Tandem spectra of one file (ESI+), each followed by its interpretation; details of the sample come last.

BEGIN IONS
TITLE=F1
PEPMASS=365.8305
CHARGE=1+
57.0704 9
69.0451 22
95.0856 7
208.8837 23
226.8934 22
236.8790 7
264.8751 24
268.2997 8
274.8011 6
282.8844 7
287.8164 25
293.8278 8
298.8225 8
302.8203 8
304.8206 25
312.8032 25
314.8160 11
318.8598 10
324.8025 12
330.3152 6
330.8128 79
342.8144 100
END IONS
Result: Fragments with one fitting formula: 95.0856 C7H11+, 69.0451 C3H5N2+, 57.0704 C4H9+. No confident formula. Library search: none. It comes off at 6.0 min.

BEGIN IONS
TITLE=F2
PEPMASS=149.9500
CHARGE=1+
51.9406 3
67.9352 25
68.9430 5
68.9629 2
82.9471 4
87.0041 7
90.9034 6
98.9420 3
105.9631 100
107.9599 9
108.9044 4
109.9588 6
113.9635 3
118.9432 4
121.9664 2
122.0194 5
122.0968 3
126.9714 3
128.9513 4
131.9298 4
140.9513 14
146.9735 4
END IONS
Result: Reads as inorganic or metal-containing ion. Estimated probability 0.80. It comes off at 6.0 min.

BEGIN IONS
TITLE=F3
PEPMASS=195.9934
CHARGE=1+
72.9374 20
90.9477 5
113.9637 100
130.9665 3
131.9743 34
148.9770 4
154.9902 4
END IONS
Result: Reads as inorganic or metal-containing ion. Estimated probability 0.80. It comes off at 6.0 min.

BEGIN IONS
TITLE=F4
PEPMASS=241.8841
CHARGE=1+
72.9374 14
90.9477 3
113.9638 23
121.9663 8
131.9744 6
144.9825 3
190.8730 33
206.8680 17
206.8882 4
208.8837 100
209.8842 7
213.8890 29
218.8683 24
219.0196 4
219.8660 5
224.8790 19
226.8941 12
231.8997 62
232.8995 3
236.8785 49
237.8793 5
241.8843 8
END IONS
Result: Reads as inorganic or metal-containing ion. Estimated probability 0.80. It comes off at 6.0 min.

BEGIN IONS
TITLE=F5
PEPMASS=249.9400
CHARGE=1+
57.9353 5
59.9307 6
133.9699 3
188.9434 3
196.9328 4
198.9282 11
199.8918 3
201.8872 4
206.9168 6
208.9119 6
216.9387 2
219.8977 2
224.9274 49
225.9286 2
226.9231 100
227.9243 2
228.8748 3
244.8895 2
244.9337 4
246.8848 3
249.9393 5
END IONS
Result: Reads as inorganic or metal-containing ion. Estimated probability 0.80. It comes off at 6.0 min.

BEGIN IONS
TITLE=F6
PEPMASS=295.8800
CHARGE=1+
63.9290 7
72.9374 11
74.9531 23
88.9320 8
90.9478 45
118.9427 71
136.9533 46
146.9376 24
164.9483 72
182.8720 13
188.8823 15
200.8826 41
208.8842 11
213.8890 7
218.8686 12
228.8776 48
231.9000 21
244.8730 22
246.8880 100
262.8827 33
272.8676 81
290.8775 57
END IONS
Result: Reads as inorganic or metal-containing ion. Estimated probability 0.80. It comes off at 6.0 min.

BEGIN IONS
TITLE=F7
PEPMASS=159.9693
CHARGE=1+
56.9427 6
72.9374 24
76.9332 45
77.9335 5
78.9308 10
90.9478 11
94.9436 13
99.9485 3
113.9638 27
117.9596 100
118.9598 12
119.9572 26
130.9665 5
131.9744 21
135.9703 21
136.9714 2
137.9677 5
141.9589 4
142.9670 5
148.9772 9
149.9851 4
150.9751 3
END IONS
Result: Reads as inorganic or metal-containing ion. Estimated probability 0.80. It comes off at 5.9 min.

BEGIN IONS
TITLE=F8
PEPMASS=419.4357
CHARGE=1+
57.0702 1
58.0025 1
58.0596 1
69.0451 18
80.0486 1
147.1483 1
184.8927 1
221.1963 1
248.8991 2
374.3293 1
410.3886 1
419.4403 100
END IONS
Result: Fragments with one fitting formula: 69.0451 C3H5N2+, 57.0702 C4H9+. Candidate ion formulas, none certain: C28H55N2+, score 0.40. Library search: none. It comes off at 6.0 min.

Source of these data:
Acquired on: Q Exactive
Study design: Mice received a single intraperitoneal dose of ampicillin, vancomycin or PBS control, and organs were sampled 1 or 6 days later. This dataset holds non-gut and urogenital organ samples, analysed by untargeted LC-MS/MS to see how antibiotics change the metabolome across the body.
This injection: run type: blank
Project: ABX 3D Mouse Plates 22-28
Keywords: 3DMouse
Accession: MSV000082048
